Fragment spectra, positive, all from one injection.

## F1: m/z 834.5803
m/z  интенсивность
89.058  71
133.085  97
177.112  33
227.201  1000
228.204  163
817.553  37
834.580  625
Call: Main product ions: 227.201 C14H27O2+, 133.085 C6H13O3+. Likely CCCCCCCCCCCC(=O)OCCOCCOCCOCCOCCOCCOCCOCCOCCOCCOCCOCCOCCOCCO or a close isomer (C40H80O16, [M+NH4]+). Confidence 0.76. It comes off at 379 s.
Structure candidates for C40H80O16 [M+NH4]+, most likely first: 0.76 CCCCCCCCCCCC(=O)OCCOCCOCCOCCOCCOCCOCCOCCOCCOCCOCCOCCOCCOCCO | 0.24 not listed

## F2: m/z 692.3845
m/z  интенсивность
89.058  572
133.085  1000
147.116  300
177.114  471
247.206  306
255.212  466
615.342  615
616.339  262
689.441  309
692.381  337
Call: Best ion formula, uncertain: C33H58NO14+. A better scan would help confirm this. Confidence 0.77. It comes off at 371 s.

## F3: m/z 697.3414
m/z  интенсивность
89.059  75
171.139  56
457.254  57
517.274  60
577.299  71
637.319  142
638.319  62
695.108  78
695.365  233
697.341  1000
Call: Neutral losses: C2H4O2 to 637.319, C6H12O6 to 517.274. Best ion formula, uncertain: C33H54NaO14+. A better scan would help confirm this. It comes off at 370 s.

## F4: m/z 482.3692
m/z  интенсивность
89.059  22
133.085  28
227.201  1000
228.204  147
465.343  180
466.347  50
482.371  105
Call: Neutral losses: NH3 to 465.343. Main product ions: 465.343 C24H49O8+, 227.201 C14H27O2+. Likely CCCCCCCCCCCC(=O)OCCOCCOCCOCCOCCOCCO or a close isomer (C24H48O8, [M+NH4]+). Class: Fatty Acyls. Confidence 0.77. It comes off at 384 s.
Structure candidates for C24H48O8 [M+NH4]+, most likely first: 0.77 CCCCCCCCCCCC(=O)OCCOCCOCCOCCOCCOCCO | 0.23 not listed

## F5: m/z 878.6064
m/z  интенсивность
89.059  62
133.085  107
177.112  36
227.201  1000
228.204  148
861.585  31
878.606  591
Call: Likely CCCCCCCCCCCC(=O)OCCOCCOCCOCCOCCOCCOCCOCCOCCOCCOCCOCCOCCOCCOCCO or a close isomer (C42H84O17, [M+NH4]+). Confidence 0.76. It comes off at 378 s.
Structure candidates for C42H84O17 [M+NH4]+, most likely first: 0.76 CCCCCCCCCCCC(=O)OCCOCCOCCOCCOCCOCCOCCOCCOCCOCCOCCOCCOCCOCCOCCO | 0.24 not listed

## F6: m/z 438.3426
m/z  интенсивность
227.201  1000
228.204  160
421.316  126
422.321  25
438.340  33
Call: Neutral losses: NH3 to 421.316. Fragments: 421.316 C22H45O7+, 227.201 C14H27O2+. Likely CCCCCCCCCCCC(=O)OCCOCCOCCOCCOCCO or a close isomer (C22H44O7, [M+NH4]+). Confidence 0.75. It comes off at 385 s.
Structure candidates for C22H44O7 [M+NH4]+, most likely first: 0.75 CCCCCCCCCCCC(=O)OCCOCCOCCOCCOCCO | 0.25 not listed

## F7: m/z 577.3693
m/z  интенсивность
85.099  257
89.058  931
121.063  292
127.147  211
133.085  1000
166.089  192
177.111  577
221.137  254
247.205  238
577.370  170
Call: Low-mass fragments fit 127.147 C9H19+. It comes off at 375 s.

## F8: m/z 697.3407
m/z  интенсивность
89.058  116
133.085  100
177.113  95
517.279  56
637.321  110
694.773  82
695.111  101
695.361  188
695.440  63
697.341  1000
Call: Neutral losses: C2H4O2 to 637.321, C6H12O6 to 517.279. Best ion formula, uncertain: C33H54NaO14+. A better scan would help confirm this. It comes off at 371 s.

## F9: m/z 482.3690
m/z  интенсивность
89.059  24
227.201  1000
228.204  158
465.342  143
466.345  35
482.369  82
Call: Neutral losses: NH3 to 465.342. Assigned ions: 465.342 C24H49O8+, 227.201 C14H27O2+. Likely CCCCCCCCCCCC(=O)OCCOCCOCCOCCOCCOCCO or a close isomer (C24H48O8, [M+NH4]+). Confidence 0.77. It comes off at 383 s.
Structure candidates for C24H48O8 [M+NH4]+, most likely first: 0.77 CCCCCCCCCCCC(=O)OCCOCCOCCOCCOCCOCCO | 0.23 not listed

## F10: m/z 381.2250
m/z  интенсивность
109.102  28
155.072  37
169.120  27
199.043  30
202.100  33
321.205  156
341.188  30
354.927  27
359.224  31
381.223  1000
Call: Best ion formula, uncertain: C19H34NaO6+. A better scan would help confirm this. It comes off at 371 s.

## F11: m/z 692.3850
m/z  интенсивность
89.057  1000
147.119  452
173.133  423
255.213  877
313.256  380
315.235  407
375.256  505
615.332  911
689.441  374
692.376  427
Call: Best ion formula, uncertain: C33H58NO14+. A better scan would help confirm this. It comes off at 370 s.

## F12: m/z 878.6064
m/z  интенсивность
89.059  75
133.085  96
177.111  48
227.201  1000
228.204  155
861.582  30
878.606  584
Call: Assigned ions: 227.201 C14H27O2+, 133.085 C6H13O3+, 89.059 C4H9O2+. Likely CCCCCCCCCCCC(=O)OCCOCCOCCOCCOCCOCCOCCOCCOCCOCCOCCOCCOCCOCCOCCO or a close isomer (C42H84O17, [M+NH4]+). Confidence 0.76. It comes off at 379 s.
Structure candidates for C42H84O17 [M+NH4]+, most likely first: 0.76 CCCCCCCCCCCC(=O)OCCOCCOCCOCCOCCOCCOCCOCCOCCOCCOCCOCCOCCOCCOCCO | 0.24 not listed

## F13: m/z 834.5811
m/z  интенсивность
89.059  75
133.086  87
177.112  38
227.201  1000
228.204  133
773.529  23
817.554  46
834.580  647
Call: Main product ions: 227.201 C14H27O2+, 133.086 C6H13O3+. Likely CCCCCCCCCCCC(=O)OCCOCCOCCOCCOCCOCCOCCOCCOCCOCCOCCOCCOCCOCCO or a close isomer (C40H80O16, [M+NH4]+). Confidence 0.76. It comes off at 380 s.
Structure candidates for C40H80O16 [M+NH4]+, most likely first: 0.76 CCCCCCCCCCCC(=O)OCCOCCOCCOCCOCCOCCOCCOCCOCCOCCOCCOCCOCCOCCO | 0.24 not listed

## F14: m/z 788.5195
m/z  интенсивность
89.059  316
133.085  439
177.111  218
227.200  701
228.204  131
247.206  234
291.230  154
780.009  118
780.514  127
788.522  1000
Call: Low-mass fragments fit 89.059 C4H9O2+. It comes off at 377 s.

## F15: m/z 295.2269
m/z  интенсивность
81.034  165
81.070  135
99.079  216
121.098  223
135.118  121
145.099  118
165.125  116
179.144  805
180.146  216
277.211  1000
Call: The ion is C18H31O3+. A better scan would help confirm this. Much of the strong signal is not assigned to this ion. It comes off at 369 s.

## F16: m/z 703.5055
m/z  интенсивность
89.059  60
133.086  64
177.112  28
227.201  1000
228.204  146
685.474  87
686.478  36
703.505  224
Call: Best ion formula, uncertain: C34H72NO13+. The selected precursor is its M+1 isotope peak. Confidence 0.52. It comes off at 380 s.

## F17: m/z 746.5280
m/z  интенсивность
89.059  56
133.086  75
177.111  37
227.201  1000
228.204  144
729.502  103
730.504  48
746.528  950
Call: Neutral losses: NH3 to 729.502. Fragments: 729.502 C36H73O14+, 227.201 C14H27O2+, 133.086 C6H13O3+, 89.059 C4H9O2+. Likely CCCCCCCCCCCC(=O)OCCOCCOCCOCCOCCOCCOCCOCCOCCOCCOCCOCCO or a close isomer (C36H72O14, [M+NH4]+). Confidence 0.72. It comes off at 379 s.
Structure candidates for C36H72O14 [M+NH4]+, most likely first: 0.72 CCCCCCCCCCCC(=O)OCCOCCOCCOCCOCCOCCOCCOCCOCCOCCOCCOCCO | 0.28 not listed

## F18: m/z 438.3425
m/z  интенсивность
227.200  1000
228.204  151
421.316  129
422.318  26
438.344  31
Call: Neutral losses: NH3 to 421.316. Fragments: 421.316 C22H45O7+, 227.200 C14H27O2+. Likely CCCCCCCCCCCC(=O)OCCOCCOCCOCCOCCO or a close isomer (C22H44O7, [M+NH4]+). Class: Fatty Acyls. Confidence 0.75. It comes off at 386 s.
Structure candidates for C22H44O7 [M+NH4]+, most likely first: 0.75 CCCCCCCCCCCC(=O)OCCOCCOCCOCCOCCO | 0.25 not listed

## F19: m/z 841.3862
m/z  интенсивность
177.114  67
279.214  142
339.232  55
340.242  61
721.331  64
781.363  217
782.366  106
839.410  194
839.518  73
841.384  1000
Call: Neutral losses: C2H4O2 to 781.363. Best ion formula, uncertain: C41H54N8NaO10+. A better scan would help confirm this. Confidence 0.67. It comes off at 369 s.

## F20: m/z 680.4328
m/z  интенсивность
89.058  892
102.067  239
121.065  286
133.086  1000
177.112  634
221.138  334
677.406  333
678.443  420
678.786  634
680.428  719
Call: Low-mass fragments fit 121.065 C8H9O+, 89.058 C4H9O2+. It comes off at 372 s.

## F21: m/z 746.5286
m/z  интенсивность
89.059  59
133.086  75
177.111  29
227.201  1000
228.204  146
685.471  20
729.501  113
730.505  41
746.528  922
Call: Neutral losses: NH3 to 729.501. Main product ions: 729.501 C36H73O14+, 227.201 C14H27O2+, 133.086 C6H13O3+, 89.059 C4H9O2+. Likely CCCCCCCCCCCC(=O)OCCOCCOCCOCCOCCOCCOCCOCCOCCOCCOCCOCCO or a close isomer (C36H72O14, [M+NH4]+). Confidence 0.72. It comes off at 380 s.
Structure candidates for C36H72O14 [M+NH4]+, most likely first: 0.72 CCCCCCCCCCCC(=O)OCCOCCOCCOCCOCCOCCOCCOCCOCCOCCOCCOCCO | 0.28 not listed

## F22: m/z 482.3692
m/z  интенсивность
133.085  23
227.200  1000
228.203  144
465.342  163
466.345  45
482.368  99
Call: Neutral losses: NH3 to 465.342. Fragment formulas: 465.342 C24H49O8+, 227.200 C14H27O2+. Likely CCCCCCCCCCCC(=O)OCCOCCOCCOCCOCCOCCO or a close isomer (C24H48O8, [M+NH4]+). Confidence 0.77. It comes off at 386 s.
Structure candidates for C24H48O8 [M+NH4]+, most likely first: 0.77 CCCCCCCCCCCC(=O)OCCOCCOCCOCCOCCOCCO | 0.23 not listed

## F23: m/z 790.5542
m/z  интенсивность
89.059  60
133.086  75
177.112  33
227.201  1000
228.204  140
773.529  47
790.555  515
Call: Peaks explained: 227.201 C14H27O2+, 133.086 C6H13O3+. Likely CCCCCCCCCCCC(=O)OCCOCCOCCOCCOCCOCCOCCOCCOCCOCCOCCOCCOCCO or a close isomer (C38H76O15, [M+NH4]+). Class: Fatty Acyls. Confidence 0.74. It comes off at 379 s.
Structure candidates for C38H76O15 [M+NH4]+, most likely first: 0.74 CCCCCCCCCCCC(=O)OCCOCCOCCOCCOCCOCCOCCOCCOCCOCCOCCOCCOCCO | 0.26 not listed

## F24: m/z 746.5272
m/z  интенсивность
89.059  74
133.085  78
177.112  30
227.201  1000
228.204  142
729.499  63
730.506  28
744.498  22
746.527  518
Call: Main product ions: 227.201 C14H27O2+, 133.085 C6H13O3+, 89.059 C4H9O2+. Likely CCCCCCCCCCCC(=O)OCCOCCOCCOCCOCCOCCOCCOCCOCCOCCOCCOCCO or a close isomer (C36H72O14, [M+NH4]+). Confidence 0.72. It comes off at 379 s.
Structure candidates for C36H72O14 [M+NH4]+, most likely first: 0.72 CCCCCCCCCCCC(=O)OCCOCCOCCOCCOCCOCCOCCOCCOCCOCCOCCOCCO | 0.28 not listed

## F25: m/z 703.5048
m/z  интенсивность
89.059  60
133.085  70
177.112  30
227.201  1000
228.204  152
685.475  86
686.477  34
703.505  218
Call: Best ion formula, uncertain: C34H72NO13+. The selected precursor is its M+1 isotope peak. Confidence 0.64. It comes off at 380 s.

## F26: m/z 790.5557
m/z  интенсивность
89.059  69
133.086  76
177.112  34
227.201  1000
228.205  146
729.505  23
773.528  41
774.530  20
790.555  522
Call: Assigned ions: 227.201 C14H27O2+, 133.086 C6H13O3+. Likely CCCCCCCCCCCC(=O)OCCOCCOCCOCCOCCOCCOCCOCCOCCOCCOCCOCCOCCO or a close isomer (C38H76O15, [M+NH4]+). Confidence 0.74. It comes off at 381 s.
Structure candidates for C38H76O15 [M+NH4]+, most likely first: 0.74 CCCCCCCCCCCC(=O)OCCOCCOCCOCCOCCOCCOCCOCCOCCOCCOCCOCCOCCO | 0.26 not listed

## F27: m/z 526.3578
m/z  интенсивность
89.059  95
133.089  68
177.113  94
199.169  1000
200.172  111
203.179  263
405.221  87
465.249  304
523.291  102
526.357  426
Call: Best ion formula, uncertain: C25H52NO10+. Confidence 0.69. It comes off at 372 s.
Structure candidates for C25H48O10 [M+NH4]+, most likely first: 0.36 CCCCCCCCCC(=O)OCCOCCOCCOCCOCCOCCOCC(=O)OC | 0.20 CCCCCCCCCC(=O)OCCOCCOCCOCCOCCOCCOCCC(=O)O | 0.44 not listed

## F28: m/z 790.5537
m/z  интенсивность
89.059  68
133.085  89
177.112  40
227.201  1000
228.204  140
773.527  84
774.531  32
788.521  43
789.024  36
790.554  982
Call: Main product ions: 773.527 C38H77O15+, 227.201 C14H27O2+, 133.085 C6H13O3+, 89.059 C4H9O2+. Likely CCCCCCCCCCCC(=O)OCCOCCOCCOCCOCCOCCOCCOCCOCCOCCOCCOCCOCCO or a close isomer (C38H76O15, [M+NH4]+). Confidence 0.74. It comes off at 378 s.
Structure candidates for C38H76O15 [M+NH4]+, most likely first: 0.74 CCCCCCCCCCCC(=O)OCCOCCOCCOCCOCCOCCOCCOCCOCCOCCOCCOCCOCCO | 0.26 not listed

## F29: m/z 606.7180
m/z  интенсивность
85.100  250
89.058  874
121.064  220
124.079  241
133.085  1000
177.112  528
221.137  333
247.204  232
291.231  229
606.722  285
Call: No confident match or formula. It comes off at 374 s.

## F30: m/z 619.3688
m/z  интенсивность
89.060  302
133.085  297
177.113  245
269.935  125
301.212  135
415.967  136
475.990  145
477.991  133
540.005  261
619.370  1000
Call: Best ion formula, uncertain: C31H55O12+. It comes off at 371 s.

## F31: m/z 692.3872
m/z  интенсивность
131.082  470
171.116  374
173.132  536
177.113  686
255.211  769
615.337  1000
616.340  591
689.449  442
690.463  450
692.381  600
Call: Best ion formula, uncertain: C33H58NO14+. A better scan would help confirm this. Confidence 0.75. It comes off at 370 s.

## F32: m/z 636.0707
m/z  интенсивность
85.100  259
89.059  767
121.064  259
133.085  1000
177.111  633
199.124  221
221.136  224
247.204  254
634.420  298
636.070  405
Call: Low-mass fragments fit 89.059 C4H9O2+. It comes off at 373 s.

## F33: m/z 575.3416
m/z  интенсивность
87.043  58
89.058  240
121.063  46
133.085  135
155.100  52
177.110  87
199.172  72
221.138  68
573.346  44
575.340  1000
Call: Best ion formula, uncertain: C29H51O11+. A better scan would help confirm this. It comes off at 371 s.

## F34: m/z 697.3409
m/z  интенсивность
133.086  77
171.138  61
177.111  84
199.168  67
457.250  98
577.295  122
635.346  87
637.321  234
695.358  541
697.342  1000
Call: Neutral losses: C2H4O2 to 637.321. Best ion formula, uncertain: C33H54NaO14+. A better scan would help confirm this. It comes off at 369 s.

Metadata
Organism: Homo sapiens
Instrument: maXis
Study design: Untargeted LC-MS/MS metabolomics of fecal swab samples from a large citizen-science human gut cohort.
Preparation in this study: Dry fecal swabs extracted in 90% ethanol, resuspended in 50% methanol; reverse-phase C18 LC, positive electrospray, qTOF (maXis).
Material: feces
Extract: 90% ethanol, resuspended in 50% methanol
Title: AmericanGut3K dataset
Keywords: Fecal
